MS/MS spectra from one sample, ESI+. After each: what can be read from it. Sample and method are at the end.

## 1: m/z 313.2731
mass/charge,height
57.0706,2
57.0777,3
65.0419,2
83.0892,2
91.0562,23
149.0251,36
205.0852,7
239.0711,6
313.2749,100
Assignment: The ion is C19H37O3+. May be an in-source fragment. RT 7.9 min.

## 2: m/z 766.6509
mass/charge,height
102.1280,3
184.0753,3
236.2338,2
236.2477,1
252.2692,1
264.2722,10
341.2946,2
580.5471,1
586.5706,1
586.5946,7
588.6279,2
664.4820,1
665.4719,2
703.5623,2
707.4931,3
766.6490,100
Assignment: Ion formula probably C46H88NO7+. RT 7.9 min.

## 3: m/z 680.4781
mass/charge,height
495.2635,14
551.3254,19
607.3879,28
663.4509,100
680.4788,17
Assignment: [M+NH4]+ of C42H63O4P, probably Tris(2,4-di-tert-butylphenyl)phosphate, CC(C)(C)c1ccc(OP(=O)(Oc2ccc(C(C)(C)C)cc2C(C)(C)C)Oc2ccc(C(C)(C)C)cc2C(C)(C)C)c(C(C)(C)C)c1. RT 8.1 min.
Annotated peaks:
495.2635: C30H40O4P+
551.3254: C34H48O4P+
607.3879: C38H56O4P+
663.4509: C42H64O4P+
680.4788: C42H67NO4P+ (precursor)
Possible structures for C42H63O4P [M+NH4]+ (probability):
Tris(2,4-di-tert-butylphenyl)phosphate, CC(C)(C)c1ccc(OP(=O)(Oc2ccc(C(C)(C)C)cc2C(C)(C)C)Oc2ccc(C(C)(C)C)cc2C(C)(C)C)c(C(C)(C)C)c1 (0.73)
tris(3,5-ditert-butylphenyl) phosphate, CC(C)(C)c1cc(OP(=O)(Oc2cc(C(C)(C)C)cc(C(C)(C)C)c2)Oc2cc(C(C)(C)C)cc(C(C)(C)C)c2)cc(C(C)(C)C)c1 (0.04)
other (0.23)

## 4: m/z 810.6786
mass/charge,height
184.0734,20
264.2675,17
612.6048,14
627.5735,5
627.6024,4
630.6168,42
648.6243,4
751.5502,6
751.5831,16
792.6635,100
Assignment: The ion is C48H92NO8+. RT 8.0 min.

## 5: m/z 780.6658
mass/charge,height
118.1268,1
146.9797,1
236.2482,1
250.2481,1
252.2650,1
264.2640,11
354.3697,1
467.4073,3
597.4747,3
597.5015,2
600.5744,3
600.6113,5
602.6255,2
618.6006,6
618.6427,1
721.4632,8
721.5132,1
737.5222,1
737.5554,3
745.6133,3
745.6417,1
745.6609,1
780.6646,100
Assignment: Ion formula probably C47H90NO7+. This ion alone may not settle the call. RT 8.2 min.

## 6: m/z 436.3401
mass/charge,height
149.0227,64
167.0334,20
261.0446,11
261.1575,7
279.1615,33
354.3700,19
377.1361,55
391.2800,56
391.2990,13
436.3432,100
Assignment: C26H46NO4+; most likely C26H42O4 as [M+NH4]+. No structure assigned. RT 8.1 min.

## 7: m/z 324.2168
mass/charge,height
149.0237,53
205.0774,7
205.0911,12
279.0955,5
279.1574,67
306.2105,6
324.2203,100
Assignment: Formula candidates: C18H30NO4+, score 0.55. Top candidate: [M+H]+ of C18H29NO4. If C18H30NO4+: fragment formulas: 279.1574 C16H23O4+, 149.0237 C8H5O3+. RT 8.4 min.

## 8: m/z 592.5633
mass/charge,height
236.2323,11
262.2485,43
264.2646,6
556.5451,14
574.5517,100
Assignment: Losses from the precursor: H2O to 574.5517, 2 H2O to 556.5451. RT 7.6 min.

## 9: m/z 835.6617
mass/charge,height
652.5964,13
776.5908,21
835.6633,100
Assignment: C47H93N2NaO6P+; most likely C47H93N2O6P as [M+Na]+. No structure assigned. RT 7.6 min.
Annotated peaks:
776.5908: C44H84NNaO6P+
835.6633: C47H93N2NaO6P+ (precursor)

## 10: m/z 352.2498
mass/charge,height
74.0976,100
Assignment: Ion formula probably C20H34NO4+. A better scan would help confirm this. RT 8.4 min.

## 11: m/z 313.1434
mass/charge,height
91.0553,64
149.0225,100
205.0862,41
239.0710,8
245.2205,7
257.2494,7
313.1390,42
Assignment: Likely Benzyl butyl phthalate, CCCCOC(=O)c1ccccc1C(=O)OCc1ccccc1 or a close isomer (C19H20O4, [M+H]+). Class: Benzene and substituted derivatives. RT 8.4 min.
Annotated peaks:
91.0553: C7H7+
149.0225: C8H5O3+
205.0862: C12H13O3+
239.0710: C15H11O3+
Possible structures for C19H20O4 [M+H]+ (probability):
Benzyl butyl phthalate, CCCCOC(=O)c1ccccc1C(=O)OCc1ccccc1 (0.45)
other (0.55)

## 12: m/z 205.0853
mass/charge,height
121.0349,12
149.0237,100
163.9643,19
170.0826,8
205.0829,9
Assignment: Losses from the precursor: C4H8 to 149.0237. Formula candidates: C12H13O3+, score 0.74. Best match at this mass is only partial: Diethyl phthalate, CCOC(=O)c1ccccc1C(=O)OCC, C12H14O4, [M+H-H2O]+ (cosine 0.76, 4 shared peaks). RT 8.1 min.

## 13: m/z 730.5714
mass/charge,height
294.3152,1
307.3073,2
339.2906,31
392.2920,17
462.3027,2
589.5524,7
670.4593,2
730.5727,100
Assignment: A weak lead: PE O-36:2, C41H80NO7P, [M+H]+. RT 7.7 min.
Annotated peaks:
294.3152: C20H40N+
339.2906: C21H39O3+
589.5524: C39H73O3+
730.5727: C41H81NO7P+ (precursor)

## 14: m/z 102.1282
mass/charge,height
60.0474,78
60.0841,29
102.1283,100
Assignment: Ion formula probably C6H16N+. RT 8.1 min.

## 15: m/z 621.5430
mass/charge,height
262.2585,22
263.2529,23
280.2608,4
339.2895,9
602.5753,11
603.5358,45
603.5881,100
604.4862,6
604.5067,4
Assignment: Ion formula probably C39H73O5+. RT 8.2 min.

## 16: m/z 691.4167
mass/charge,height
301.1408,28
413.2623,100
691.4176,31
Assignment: Ion formula probably C40H60NaO8+. A better scan would help confirm this. RT 8.4 min.

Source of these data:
Run type: pooled QC
Method: positive mode QTOF
Data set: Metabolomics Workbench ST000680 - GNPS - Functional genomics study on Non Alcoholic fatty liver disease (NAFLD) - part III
